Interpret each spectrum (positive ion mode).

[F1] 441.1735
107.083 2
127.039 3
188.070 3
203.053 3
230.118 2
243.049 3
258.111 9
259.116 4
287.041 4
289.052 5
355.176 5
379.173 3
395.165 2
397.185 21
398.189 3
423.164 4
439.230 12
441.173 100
Likely formula C19H30O10 ([M+Na]+, ion C19H30NaO10+). Elutes at 155 s.

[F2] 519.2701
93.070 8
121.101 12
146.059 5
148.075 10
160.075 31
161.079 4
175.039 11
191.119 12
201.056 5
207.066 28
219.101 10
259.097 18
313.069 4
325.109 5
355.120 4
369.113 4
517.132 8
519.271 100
Likely formula C27H38N2O8 ([M+H]+, ion C27H39N2O8+). This scan alone may not settle the call. Elutes at 155 s.
Fragment ions: 93.070: C7H9+; 121.101: C9H13+; 146.059: C9H8NO+; 148.075: C9H10NO+; 160.075: C10H10NO+; 175.039: C10H7O3+; 191.119: C11H15N2O+; 207.066: C11H11O4+; 219.101: C13H15O3+; 259.097: C15H15O4+; 519.271: C27H39N2O8+ precursor

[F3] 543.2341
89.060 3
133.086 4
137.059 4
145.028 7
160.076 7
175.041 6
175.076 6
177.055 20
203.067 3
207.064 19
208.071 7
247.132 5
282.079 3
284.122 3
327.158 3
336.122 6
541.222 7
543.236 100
Ion formula probably C28H35N2O9+. This scan alone may not settle the call. Elutes at 144 s.
Fragment ions: 89.060: C4H9O2+; 133.086: C6H13O3+; 137.059: C8H9O2+; 145.028: C9H5O2+; 160.076: C10H10NO+; 175.076: C11H11O2+; 177.055: C10H9O3+; 207.064: C11H11O4+; 247.132: C15H19O3+; 282.079: C19H10N2O+•; 327.158: C20H23O4+; 336.122: C20H18NO4+; 543.236: C28H35N2O9+ precursor

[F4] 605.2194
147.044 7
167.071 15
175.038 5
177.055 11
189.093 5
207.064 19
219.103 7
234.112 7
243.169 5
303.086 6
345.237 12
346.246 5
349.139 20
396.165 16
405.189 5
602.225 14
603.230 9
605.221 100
Ion formula probably C28H38NaO13+. This scan alone may not settle the call. Elutes at 132 s.

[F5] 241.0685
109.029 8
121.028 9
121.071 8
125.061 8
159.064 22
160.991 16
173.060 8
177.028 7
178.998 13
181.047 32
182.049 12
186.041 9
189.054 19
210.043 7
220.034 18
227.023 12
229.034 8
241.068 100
Likely formula C9H14O6 ([M+Na]+, ion C9H14NaO6+). Elutes at 145 s.

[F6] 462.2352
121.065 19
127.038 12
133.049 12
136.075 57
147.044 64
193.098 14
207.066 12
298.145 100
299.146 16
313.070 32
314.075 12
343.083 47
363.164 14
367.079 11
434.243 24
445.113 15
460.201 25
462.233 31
Likely formula C22H31N5O6 ([M+H]+, ion C22H32N5O6+). Class: Carboxylic acids and derivatives. This scan alone may not settle the call. Elutes at 155 s.
Fragment ions: 121.065: C8H9O+; 127.038: C6H7O3+; 133.049: C5H9O4+; 136.075: C8H10NO+; 147.044: C9H7O2+; 193.098: C10H13N2O2+; 298.145: C18H20NO3+; 462.233: C22H32N5O6+ precursor

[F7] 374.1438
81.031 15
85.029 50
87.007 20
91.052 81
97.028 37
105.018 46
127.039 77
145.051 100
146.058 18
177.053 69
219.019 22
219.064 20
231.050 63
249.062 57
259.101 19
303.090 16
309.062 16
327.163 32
Ion formula probably C16H24NO9+. This scan alone may not settle the call. Elutes at 128 s.

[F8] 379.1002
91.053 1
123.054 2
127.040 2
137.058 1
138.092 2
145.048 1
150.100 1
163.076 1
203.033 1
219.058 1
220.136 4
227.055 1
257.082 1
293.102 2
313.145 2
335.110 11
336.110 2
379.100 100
Ion formula probably C16H20NaO9+. Elutes at 127 s.

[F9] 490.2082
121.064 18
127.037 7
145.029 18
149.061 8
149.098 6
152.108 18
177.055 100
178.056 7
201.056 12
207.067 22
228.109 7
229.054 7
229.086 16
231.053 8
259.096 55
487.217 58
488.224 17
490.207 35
Likely formula C25H31NO9 ([M+H]+, ion C25H32NO9+). Elutes at 133 s.
Fragment ions: 121.064: C8H9O+; 145.029: C9H5O2+; 152.108: C9H14NO+; 177.055: C10H9O3+; 201.056: C12H9O3+; 228.109: C7H18NO7+; 229.086: C14H13O3+; 259.096: C15H15O4+; 490.207: C25H32NO9+ precursor
Ranked candidates for C25H31NO9 [M+H]+: CNCCc1ccc(OC2OC(COC(=O)C=Cc3ccc(O)c(OC)c3)C(O)C(O)C2O)cc1 (in silico) (0.18); not listed (0.82)

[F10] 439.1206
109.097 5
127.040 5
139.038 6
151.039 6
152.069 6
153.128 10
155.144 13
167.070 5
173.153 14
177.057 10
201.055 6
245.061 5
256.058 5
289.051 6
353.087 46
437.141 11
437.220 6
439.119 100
Likely formula C18H24O11 ([M+Na]+, ion C18H24NaO11+). Class: Tannins. This scan alone may not settle the call. Elutes at 138 s.
Fragment ions: 127.040: C6H7O3+; 151.039: C8H7O3+; 153.128: C10H17O+; 167.070: C9H11O3+; 173.153: C10H21O2+; 201.055: C12H9O3+; 256.058: C11H12O7+•; 353.087: C16H17O9+ loss of C2H7NaO2; 439.119: C18H24NaO11+ precursor
Ranked candidates for C18H24O11 [M+Na]+: COc1cc(C(=O)OCC2OC(OC(C)(C)C(=O)O)C(O)C(O)C2O)ccc1O (in silico) (0.17); not listed (0.83)

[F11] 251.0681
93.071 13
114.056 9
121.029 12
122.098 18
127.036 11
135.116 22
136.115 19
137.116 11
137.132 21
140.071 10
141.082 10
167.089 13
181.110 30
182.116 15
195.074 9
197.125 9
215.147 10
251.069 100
No confident match or formula. Elutes at 158 s.

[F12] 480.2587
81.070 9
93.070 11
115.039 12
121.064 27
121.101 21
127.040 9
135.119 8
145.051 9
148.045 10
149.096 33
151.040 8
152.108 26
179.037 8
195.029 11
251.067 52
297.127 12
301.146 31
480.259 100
Likely formula C25H37NO8 ([M+H]+, ion C25H38NO8+). This scan alone may not settle the call. Elutes at 135 s.
Fragment ions: 81.070: C6H9+; 93.070: C7H9+; 115.039: C5H7O3+; 121.064: C8H9O+; 121.101: C9H13+; 127.040: C6H7O3+; 145.051: C6H9O4+; 149.096: C10H13O+; 151.040: C8H7O3+; 195.029: C9H7O5+; 480.259: C25H38NO8+ precursor

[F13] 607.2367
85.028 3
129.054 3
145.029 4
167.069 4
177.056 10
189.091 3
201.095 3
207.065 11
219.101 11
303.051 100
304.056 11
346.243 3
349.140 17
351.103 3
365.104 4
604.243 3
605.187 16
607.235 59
Ion formula probably C28H40NaO13+. This scan alone may not settle the call. Elutes at 141 s.
Fragment ions: 207.065: C11H11O4+; 219.101: C13H15O3+; 303.051: C15H11O7+; 349.140: C20H22NaO4+; 607.235: C28H40NaO13+ precursor
Ranked candidates for C28H40O13 [M+Na]+: COc1cc(CC(CO)C(COC2OC(CO)C(O)C(O)C2O)Cc2cc(OC)c(O)c(OC)c2)cc(OC)c1O (0.12); COc1cc(CC(CO)C(CO)Cc2cc(OC)c(OC3OC(CO)C(O)C(O)C3O)c(OC)c2)cc(OC)c1O (0.07); not listed (0.81)

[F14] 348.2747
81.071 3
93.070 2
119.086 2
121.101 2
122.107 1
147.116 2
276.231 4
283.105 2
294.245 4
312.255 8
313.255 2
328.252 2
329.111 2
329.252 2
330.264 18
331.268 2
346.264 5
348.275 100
Ion formula probably C18H38NO5+. This scan alone may not settle the call. Elutes at 151 s.

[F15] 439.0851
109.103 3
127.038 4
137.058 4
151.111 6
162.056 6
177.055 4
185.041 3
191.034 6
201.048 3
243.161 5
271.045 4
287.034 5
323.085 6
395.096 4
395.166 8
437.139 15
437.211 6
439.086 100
Ion formula probably C17H20NaO12+. This scan alone may not settle the call. Elutes at 140 s.

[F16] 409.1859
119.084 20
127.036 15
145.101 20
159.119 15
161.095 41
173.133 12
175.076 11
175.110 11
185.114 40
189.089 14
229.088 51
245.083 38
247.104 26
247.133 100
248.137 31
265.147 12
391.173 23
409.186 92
Composition C21H29O8+; not identified further. This scan alone may not settle the call. Elutes at 143 s.

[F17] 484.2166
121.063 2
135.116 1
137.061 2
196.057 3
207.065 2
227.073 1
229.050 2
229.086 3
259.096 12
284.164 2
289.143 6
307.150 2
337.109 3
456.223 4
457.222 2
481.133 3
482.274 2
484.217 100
Likely formula C22H31N5O6 ([M+Na]+, ion C22H31N5NaO6+). This ion alone may not settle the call. Elutes at 152 s.
Fragment ions: 121.063: C6H10NaO+; 196.057: C7H11NNaO4+; 227.073: C17H9N+•; 229.086: C14H13O3+; 284.164: C18H22NO2+; 307.150: C13H22N3NaO4+•; 456.223: C21H31N5NaO5+ loss of CO; 484.217: C22H31N5NaO6+ precursor

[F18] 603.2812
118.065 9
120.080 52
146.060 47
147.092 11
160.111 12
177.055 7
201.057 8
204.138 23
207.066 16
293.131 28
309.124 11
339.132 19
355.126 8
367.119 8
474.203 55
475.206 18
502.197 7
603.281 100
Likely formula C33H38N4O7 ([M+H]+, ion C33H39N4O7+). Elutes at 160 s.
Fragment ions: 118.065: C8H8N+; 120.080: C8H10N+; 146.060: C9H8NO+; 147.092: C9H11N2+; 160.111: C11H14N+; 177.055: C10H9O3+; 204.138: C13H18NO+; 309.124: C18H17N2O3+; 339.132: C16H21NO7+•; 367.119: C22H15N4O2+; 474.203: C27H28N3O5+; 502.197: C28H28N3O6+; 603.281: C33H39N4O7+ precursor

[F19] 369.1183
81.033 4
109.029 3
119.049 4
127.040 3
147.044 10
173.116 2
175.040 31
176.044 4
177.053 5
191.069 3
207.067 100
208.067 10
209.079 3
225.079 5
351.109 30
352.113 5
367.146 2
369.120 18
Composition C17H21O9+; not identified further. This scan alone may not settle the call. Elutes at 138 s.

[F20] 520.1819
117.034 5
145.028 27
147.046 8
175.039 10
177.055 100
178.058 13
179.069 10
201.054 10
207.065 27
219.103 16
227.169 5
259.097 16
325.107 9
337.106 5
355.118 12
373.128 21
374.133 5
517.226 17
Composition C25H30NO11+; not identified further. Class: Carboxylic acids and derivatives. This scan alone may not settle the call. Elutes at 127 s.
Fragment ions: 117.034: C8H5O+; 145.028: C9H5O2+; 175.039: C10H7O3+; 177.055: C10H9O3+; 201.054: C12H9O3+; 207.065: C11H11O4+; 259.097: C15H15O4+; 325.107: C19H17O5+; 337.106: C20H17O5+; 355.118: C20H19O6+; 373.128: C20H21O7+

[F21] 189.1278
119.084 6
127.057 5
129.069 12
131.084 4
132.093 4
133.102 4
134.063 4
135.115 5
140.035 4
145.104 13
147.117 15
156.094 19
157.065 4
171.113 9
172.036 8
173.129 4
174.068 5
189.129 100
Composition C13H17O+; not identified further. Elutes at 130 s.

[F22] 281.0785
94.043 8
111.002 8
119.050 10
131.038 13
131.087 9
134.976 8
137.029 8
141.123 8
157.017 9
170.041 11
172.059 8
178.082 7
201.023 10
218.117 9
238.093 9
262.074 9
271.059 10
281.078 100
Ion formula probably C15H14NaO4+. This scan alone may not settle the call. Elutes at 151 s.

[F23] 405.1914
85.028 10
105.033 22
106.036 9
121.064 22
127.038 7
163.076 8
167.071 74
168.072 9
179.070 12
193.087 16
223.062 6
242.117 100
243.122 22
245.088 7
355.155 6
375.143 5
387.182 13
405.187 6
Likely formula C22H28O7 ([M+H]+, ion C22H29O7+). Elutes at 141 s.

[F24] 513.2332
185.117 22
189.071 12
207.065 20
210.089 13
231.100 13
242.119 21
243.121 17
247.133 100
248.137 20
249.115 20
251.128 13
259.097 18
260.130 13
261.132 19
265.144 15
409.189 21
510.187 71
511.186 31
Ion formula probably C25H37O11+. This scan alone may not settle the call. Elutes at 145 s.

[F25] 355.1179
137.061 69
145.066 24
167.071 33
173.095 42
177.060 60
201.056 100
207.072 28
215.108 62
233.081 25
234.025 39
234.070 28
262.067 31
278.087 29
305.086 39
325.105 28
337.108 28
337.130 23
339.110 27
Composition C20H19O6+; not identified further. This scan alone may not settle the call. Elutes at 127 s.

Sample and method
Sample origin: Citrus sinensis
MS platform: maXis 4G
Study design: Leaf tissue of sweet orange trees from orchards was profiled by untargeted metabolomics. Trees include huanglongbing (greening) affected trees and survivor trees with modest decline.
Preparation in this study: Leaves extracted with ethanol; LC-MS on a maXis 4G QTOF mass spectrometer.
Method: maXis 4G LC-MS
Extract: ethanol
Material: leaf
Dataset: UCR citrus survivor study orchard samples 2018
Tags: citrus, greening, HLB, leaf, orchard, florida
